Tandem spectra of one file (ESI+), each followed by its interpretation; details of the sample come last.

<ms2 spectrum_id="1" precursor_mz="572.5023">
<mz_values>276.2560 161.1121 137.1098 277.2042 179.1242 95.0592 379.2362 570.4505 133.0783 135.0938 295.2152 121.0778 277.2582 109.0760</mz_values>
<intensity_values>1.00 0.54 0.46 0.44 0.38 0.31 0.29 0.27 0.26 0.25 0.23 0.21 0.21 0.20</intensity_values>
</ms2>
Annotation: Fragments with one fitting formula: 109.0760 C6H9N2+. RT = 404 s

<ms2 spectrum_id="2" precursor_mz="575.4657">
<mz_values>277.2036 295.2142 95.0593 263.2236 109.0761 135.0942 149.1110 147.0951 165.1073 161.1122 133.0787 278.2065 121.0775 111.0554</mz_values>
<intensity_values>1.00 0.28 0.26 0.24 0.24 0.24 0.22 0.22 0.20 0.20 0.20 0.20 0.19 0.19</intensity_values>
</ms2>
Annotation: Fragments with one fitting formula: 111.0554 C5H7N2O+, 109.0761 C6H9N2+. RT = 407 s

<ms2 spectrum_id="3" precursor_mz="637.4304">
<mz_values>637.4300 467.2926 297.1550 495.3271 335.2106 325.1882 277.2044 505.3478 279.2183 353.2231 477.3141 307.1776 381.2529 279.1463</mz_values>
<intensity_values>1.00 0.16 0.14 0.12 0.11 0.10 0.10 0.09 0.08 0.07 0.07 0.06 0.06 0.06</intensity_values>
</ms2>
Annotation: No annotation. RT = 401 s

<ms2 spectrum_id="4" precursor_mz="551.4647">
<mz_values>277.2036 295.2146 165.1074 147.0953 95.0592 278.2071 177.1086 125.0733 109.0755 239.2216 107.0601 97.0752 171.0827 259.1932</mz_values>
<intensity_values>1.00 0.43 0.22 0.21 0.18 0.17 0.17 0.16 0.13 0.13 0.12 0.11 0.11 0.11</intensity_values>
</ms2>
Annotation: Fragments with one fitting formula: 109.0755 C6H9N2+, 107.0601 C6H7N2+, 97.0752 C5H9N2+. RT = 407 s

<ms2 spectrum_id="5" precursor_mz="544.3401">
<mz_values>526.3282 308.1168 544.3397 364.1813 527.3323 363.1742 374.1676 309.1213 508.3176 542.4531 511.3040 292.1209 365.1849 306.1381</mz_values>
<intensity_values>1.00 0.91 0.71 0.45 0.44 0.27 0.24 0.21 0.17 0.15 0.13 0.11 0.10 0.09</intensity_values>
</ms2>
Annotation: Mass differences fit H2O to 526.3282, 2 H2O to 508.3176. RT = 398 s

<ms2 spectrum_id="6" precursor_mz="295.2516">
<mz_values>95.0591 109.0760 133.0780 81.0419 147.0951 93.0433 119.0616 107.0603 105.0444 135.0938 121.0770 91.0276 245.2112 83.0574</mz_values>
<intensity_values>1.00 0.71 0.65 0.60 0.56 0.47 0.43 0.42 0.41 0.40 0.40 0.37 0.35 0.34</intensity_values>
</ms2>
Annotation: Not annotated. RT = 397 s

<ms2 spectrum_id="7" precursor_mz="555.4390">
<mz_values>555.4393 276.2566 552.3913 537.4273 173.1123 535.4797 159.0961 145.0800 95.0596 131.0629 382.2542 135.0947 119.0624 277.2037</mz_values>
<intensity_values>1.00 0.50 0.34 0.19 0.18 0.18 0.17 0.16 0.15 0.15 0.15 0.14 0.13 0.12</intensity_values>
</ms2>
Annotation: Mass differences fit H2O to 537.4273. Fragments with one fitting formula: 95.0596 C5H7N2+. RT = 403 s

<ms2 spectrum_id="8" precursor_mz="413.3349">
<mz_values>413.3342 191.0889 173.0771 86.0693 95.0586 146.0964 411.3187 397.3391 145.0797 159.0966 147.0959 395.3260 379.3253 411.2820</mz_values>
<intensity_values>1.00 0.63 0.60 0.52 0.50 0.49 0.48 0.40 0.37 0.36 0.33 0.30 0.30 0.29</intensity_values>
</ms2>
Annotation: Fragments with one fitting formula: 146.0964 C10H12N+. RT = 399 s

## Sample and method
Study organism: Several mushrooms species
Acquired on: impact HD
Extract: methanol
Setting: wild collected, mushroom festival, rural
Material: mushroom fruiting body tissue
Study: Mount Pisgah Mushrooms 2019 Samples
Accession: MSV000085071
